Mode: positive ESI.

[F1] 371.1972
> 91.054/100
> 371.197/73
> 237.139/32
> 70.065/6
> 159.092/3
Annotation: Ion formula probably C21H27N2O4+. Confidence 0.58. Observed at 5.1 min.
Fragment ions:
371.197 C21H27N2O4+ precursor
237.139 C16H17N2+
91.054 C7H7+
70.065 C4H8N+

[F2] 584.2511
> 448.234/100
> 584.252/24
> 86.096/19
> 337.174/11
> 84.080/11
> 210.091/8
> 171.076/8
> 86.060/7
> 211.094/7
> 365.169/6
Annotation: Low-mass fragments fit 171.076 C7H11N2O3+, 86.096 C5H12N+, 86.060 C4H8NO+, 84.080 C5H10N+. Candidate ion formulas, none certain: C32H34N5O6+ (score 0.09, explains 92%). Observed at 5.2 min.

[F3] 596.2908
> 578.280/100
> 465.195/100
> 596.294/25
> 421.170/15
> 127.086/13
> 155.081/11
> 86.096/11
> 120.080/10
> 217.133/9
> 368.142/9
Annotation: Mass differences fit H2O to 578.280. Low-mass fragments fit 120.080 C8H10N+, 86.096 C5H12N+. Observed at 4.8 min.

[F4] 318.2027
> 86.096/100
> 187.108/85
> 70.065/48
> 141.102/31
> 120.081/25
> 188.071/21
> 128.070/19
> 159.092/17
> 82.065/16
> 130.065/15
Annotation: Ion formula probably C14H28N3O5+. Confidence 0.60. Observed at 4.8 min.
Possible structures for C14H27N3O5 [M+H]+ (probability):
0.14 Leu-Val-Ser, CC(C)CC(N)C(=O)NC(C(=O)NC(CO)C(=O)O)C(C)C
0.09 Ile-Ser-Val, CCC(C)C(N)C(=O)NC(CO)C(=O)NC(C(=O)O)C(C)C
0.08 Leu-Ser-Val, CC(C)CC(N)C(=O)NC(CO)C(=O)NC(C(=O)O)C(C)C
0.69 none of these
Fragment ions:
187.108 C8H15N2O3+
159.092 C10H11N2+
141.102 C7H13N2O+
130.065 C9H8N+
128.070 C6H10NO2+
120.081 C8H10N+
86.096 C5H12N+
82.065 C5H8N+
70.065 C4H8N+

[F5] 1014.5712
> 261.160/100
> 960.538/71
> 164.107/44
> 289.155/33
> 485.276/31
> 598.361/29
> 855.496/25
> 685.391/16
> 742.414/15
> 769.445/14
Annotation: Mass differences fit 3 H2O to 960.538. Low-mass fragments fit 164.107 C10H14NO+. Observed at 5.1 min.

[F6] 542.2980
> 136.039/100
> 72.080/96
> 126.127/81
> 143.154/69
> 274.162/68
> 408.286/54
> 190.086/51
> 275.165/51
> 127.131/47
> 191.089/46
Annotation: C28H40N5O6+; most likely C28H39N5O6 as [M+H]+. No structure assigned. This scan alone may not settle the call. Confidence 0.71. Observed at 5.2 min.
Fragment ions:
275.165 C17H23O3+
190.086 C11H12NO2+
143.154 C8H19N2+
136.039 C7H6NO2+
126.127 C8H16N+
72.080 C4H10N+

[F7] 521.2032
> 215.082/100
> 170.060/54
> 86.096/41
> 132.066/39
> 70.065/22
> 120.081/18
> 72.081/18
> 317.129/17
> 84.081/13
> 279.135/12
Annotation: Low-mass fragments fit 132.066 C5H10NO3+, 120.081 C8H10N+, 86.096 C5H12N+, 84.081 C5H10N+, 72.081 C4H10N+, 70.065 C4H8N+. Candidate ion formulas, none certain: C27H29N4O7+ (score 0.19, explains 96%). Observed at 4.9 min.

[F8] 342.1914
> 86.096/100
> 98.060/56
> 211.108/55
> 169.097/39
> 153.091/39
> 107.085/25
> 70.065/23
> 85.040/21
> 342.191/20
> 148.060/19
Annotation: C17H28NO6+; most likely C17H27NO6 as [M+H]+. No structure assigned. Confidence 0.76. Observed at 5.2 min.
Fragment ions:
342.191 C17H28NO6+ precursor
153.091 C9H13O2+
148.060 C5H10NO4+
107.085 C8H11+
98.060 C5H8NO+
86.096 C5H12N+
70.065 C4H8N+

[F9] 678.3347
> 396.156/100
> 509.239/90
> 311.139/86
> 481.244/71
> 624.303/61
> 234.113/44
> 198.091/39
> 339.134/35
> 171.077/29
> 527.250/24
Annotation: Mass differences fit 3 H2O to 624.303. Low-mass fragments fit 171.077 C7H11N2O3+. Candidate ion formulas, none certain: C32H48N5O11+ (score 0.12, explains 100%). Observed at 4.7 min.

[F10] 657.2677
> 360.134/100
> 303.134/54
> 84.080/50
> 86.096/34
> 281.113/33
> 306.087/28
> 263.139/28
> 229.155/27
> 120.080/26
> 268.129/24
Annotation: Low-mass fragments fit 120.080 C8H10N+, 86.096 C5H12N+, 84.080 C5H10N+. Observed at 5.0 min.

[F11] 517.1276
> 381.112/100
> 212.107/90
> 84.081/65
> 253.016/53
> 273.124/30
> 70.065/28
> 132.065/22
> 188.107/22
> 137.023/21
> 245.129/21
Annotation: Low-mass fragments fit 132.065 C5H10NO3+, 84.081 C5H10N+, 70.065 C4H8N+. Candidate ion formulas, none certain: C18H26N2NaO14+ (score 0.14, explains 93%). Observed at 4.8 min.

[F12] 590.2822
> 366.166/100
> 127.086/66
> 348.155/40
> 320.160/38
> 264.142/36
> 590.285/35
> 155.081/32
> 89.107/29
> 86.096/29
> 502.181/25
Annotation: Low-mass fragments fit 89.107 C4H13N2+, 86.096 C5H12N+. Observed at 4.8 min.

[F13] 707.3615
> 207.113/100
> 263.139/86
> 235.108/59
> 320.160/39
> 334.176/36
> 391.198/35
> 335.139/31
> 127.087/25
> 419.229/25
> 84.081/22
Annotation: Low-mass fragments fit 127.087 C6H11N2O+, 84.081 C5H10N+. Observed at 4.7 min.

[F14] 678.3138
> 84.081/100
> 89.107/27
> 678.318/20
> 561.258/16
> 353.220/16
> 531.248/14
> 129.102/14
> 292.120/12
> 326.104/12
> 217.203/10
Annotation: Ion formula probably C35H44N5O9+. Confidence 0.51. Observed at 5.0 min.
Fragment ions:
678.318 C35H44N5O9+ precursor
531.248 C31H35N2O6+
326.104 C19H12N5O+
292.120 C16H14N5O+
217.203 C10H25N4O+
129.102 C6H13N2O+
89.107 C4H13N2+
84.081 C5H10N+

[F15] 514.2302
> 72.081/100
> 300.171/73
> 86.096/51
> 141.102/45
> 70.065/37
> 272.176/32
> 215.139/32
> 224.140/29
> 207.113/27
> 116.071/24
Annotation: Low-mass fragments fit 141.102 C7H13N2O+, 116.071 C5H10NO2+, 86.096 C5H12N+, 72.081 C4H10N+, 70.065 C4H8N+. Candidate ion formulas, none certain: C25H32N5O7+ (score 0.21, explains 100%). Observed at 5.0 min.

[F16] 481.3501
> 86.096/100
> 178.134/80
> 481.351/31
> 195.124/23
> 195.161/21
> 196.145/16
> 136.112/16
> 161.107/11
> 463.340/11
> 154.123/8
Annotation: C24H45N6O4+; most likely C24H44N6O4 as [M+H]+. No structure assigned. Class: Carboxylic acids and derivatives. Confidence 0.83. Observed at 5.2 min.
Fragment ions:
481.351 C24H45N6O4+ precursor
463.340 C24H43N6O3+ (loss of H2O)
196.145 C10H18N3O+
195.161 C10H19N4+
195.124 C9H15N4O+
178.134 C10H16N3+
161.107 C10H13N2+
154.123 C9H16NO+
136.112 C9H14N+
86.096 C5H12N+

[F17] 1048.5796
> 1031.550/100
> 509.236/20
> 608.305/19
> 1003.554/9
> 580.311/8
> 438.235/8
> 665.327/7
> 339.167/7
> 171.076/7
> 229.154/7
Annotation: Ion formula probably C52H78N11O12+. Another ion of the same compound would help confirm this. Observed at 5.0 min.

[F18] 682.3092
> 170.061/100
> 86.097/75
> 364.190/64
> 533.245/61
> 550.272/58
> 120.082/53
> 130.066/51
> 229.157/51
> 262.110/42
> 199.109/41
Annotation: Low-mass fragments fit 86.097 C5H12N+. Observed at 4.9 min.

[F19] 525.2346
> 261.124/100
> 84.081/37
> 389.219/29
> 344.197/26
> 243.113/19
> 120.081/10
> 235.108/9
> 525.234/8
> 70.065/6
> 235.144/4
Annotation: Low-mass fragments fit 120.081 C8H10N+, 84.081 C5H10N+, 70.065 C4H8N+. Candidate ion formulas, none certain: C27H33N4O7+ (score 0.28, explains 100%). Observed at 5.2 min.

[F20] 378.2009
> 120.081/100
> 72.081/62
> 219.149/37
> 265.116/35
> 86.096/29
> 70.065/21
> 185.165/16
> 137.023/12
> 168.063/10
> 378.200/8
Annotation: Low-mass fragments fit 120.081 C8H10N+, 86.096 C5H12N+, 72.081 C4H10N+, 70.065 C4H8N+. Observed at 4.8 min.

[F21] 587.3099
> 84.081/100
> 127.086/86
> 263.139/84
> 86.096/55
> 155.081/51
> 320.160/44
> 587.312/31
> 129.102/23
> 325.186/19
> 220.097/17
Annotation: Low-mass fragments fit 155.081 C7H11N2O2+, 129.102 C6H13N2O+, 127.086 C6H11N2O+, 86.096 C5H12N+, 84.081 C5H10N+. Observed at 5.3 min.

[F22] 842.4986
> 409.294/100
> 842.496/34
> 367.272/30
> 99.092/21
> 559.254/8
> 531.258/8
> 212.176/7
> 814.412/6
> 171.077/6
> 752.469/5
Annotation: Low-mass fragments fit 171.077 C7H11N2O3+, 99.092 C5H11N2+. Observed at 5.0 min.

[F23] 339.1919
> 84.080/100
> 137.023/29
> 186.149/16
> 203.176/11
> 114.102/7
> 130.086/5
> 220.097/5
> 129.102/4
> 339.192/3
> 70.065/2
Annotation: Ion formula probably C17H27N2O5+. Confidence 0.61. Observed at 5.0 min.
Fragment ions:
339.192 C17H27N2O5+ precursor
220.097 C12H14NO3+
203.176 C10H23N2O2+
186.149 C10H20NO2+
137.023 C7H5O3+
130.086 C6H12NO2+
84.080 C5H10N+

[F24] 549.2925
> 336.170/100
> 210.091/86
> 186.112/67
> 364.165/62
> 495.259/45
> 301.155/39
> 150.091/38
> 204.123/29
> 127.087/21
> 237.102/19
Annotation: Mass differences fit 3 H2O to 495.259. Low-mass fragments fit 150.091 C9H12NO+, 127.087 C6H11N2O+. Observed at 5.0 min.

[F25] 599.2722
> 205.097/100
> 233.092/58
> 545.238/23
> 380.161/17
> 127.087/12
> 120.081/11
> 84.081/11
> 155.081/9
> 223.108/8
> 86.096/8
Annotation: Low-mass fragments fit 155.081 C7H11N2O2+, 127.087 C6H11N2O+, 120.081 C8H10N+, 86.096 C5H12N+, 84.081 C5H10N+. Candidate ion formulas, none certain: C30H39N4O9+ (score 0.12, explains 100%). Observed at 5.0 min.

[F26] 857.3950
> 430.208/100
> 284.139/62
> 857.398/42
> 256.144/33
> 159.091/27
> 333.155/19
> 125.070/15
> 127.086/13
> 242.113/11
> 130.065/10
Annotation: Low-mass fragments fit 159.091 C10H11N2+, 130.065 C9H8N+. Observed at 5.3 min.

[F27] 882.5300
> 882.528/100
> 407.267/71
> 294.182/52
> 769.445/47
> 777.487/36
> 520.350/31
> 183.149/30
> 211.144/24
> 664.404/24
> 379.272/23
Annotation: No confident match or formula. Observed at 5.1 min.

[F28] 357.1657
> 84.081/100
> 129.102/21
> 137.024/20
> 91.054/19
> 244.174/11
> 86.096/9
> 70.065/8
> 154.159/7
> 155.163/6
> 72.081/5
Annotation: Candidate ion formulas, none certain: C16H25N2O7+ (score 0.51, explains 81%). Top candidate: [M+H]+ of C16H24N2O7. Assuming C16H25N2O7+: fragment formulas: 154.159 C10H20N+, 137.024 C7H5O3+, 129.102 C6H13N2O+, 91.054 C7H7+, 86.096 C5H12N+, 84.081 C5H10N+, 72.081 C4H10N+, 70.065 C4H8N+. Observed at 5.2 min.

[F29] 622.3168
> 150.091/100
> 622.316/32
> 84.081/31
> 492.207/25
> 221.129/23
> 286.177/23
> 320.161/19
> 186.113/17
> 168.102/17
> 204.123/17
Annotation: Candidate ion formulas, none certain: C31H48N3O8S+ (score 0.63, explains 95%). Assuming C31H48N3O8S+: fragments: 492.207 C25H34NO7S+, 320.161 C16H22N3O4+, 286.177 C13H24N3O4+, 221.129 C12H17N2O2+, 204.123 C9H18NO4+, 186.113 C9H16NO3+, 168.102 C9H14NO2+, 150.091 C9H12NO+, 84.081 C5H10N+. Observed at 4.7 min.

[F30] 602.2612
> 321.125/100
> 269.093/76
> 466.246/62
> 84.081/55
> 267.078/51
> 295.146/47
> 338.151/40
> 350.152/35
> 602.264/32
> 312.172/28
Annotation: C32H36N5O7+; most likely C32H35N5O7 as [M+H]+. No structure assigned. Confidence 0.87. Observed at 4.8 min.
Fragment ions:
602.264 C32H36N5O7+ precursor
321.125 C22H15N3+•
267.078 C15H11N2O3+
84.081 C5H10N+

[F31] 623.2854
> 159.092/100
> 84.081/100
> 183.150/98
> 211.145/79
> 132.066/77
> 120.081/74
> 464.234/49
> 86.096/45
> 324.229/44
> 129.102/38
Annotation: Low-mass fragments fit 159.092 C10H11N2+, 132.066 C5H10NO3+, 129.102 C6H13N2O+, 120.081 C8H10N+, 86.096 C5H12N+, 84.081 C5H10N+. Observed at 5.0 min.

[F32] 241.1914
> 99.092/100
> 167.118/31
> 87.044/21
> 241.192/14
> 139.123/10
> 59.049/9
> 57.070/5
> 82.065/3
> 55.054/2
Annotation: C13H25N2O2+; most likely C13H24N2O2 as [M+H]+. No structure assigned. Confidence 0.89. Observed at 4.9 min.
Fragment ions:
241.192 C13H25N2O2+ precursor
167.118 C9H15N2O+ (loss of C4H10O)
139.123 C8H15N2+
99.092 C5H11N2+
87.044 C4H7O2+
59.049 C3H7O+
57.070 C4H9+

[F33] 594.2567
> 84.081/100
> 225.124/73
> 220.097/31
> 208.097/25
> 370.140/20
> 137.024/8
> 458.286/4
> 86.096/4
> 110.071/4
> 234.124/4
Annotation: Ion formula probably C30H36N5O8+. Confidence 0.51. Observed at 5.2 min.
Fragment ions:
370.140 C19H20N3O5+
225.124 C11H17N2O3+
220.097 C12H14NO3+
208.097 C11H14NO3+
137.024 C7H5O3+
110.071 C5H8N3+
86.096 C5H12N+
84.081 C5H10N+

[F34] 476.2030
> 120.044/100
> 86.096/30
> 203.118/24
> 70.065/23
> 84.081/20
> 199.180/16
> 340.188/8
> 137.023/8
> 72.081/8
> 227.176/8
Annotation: Candidate ion formulas, none certain: C23H30N3O8+ (score 0.72, explains 93%). Top candidate: [M+H]+ of C23H29N3O8. Assuming C23H30N3O8+: fragment formulas: 340.188 C16H26N3O5+, 227.176 C12H23N2O2+, 203.118 C12H15N2O+, 199.180 C11H23N2O+, 137.023 C7H5O3+, 120.044 C7H6NO+, 86.096 C5H12N+, 84.081 C5H10N+, 72.081 C4H10N+, 70.065 C4H8N+. Observed at 4.9 min.

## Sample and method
Source: Burkholderia
Instrument: Orbitrap ID-X
Sample: method: Orbitrap ID-X LC-MS/MS; medium: 2S4G; extract: butanol
Study: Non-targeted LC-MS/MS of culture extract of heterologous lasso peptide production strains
